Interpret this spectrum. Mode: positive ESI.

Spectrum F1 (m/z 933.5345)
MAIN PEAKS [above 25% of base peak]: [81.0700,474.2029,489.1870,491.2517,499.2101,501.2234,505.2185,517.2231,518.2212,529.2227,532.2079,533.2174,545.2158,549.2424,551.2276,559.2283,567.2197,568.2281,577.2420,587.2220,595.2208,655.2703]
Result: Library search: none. No formula scored well. Small ions: 81.0700 C6H9+. Retention time: 573 s.

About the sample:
Sample origin: Euphorbiaceae
Acquired on: Q-Exactive Plus
Preparation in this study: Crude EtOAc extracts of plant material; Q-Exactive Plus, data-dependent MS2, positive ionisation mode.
Setting: New Caledonia
Material: plant crude extract
Extract: ethyl acetate
Method: Q-Exactive Plus, ddMS2, positive mode
Study: New Caledonian Euphorbiaceae part1
MassIVE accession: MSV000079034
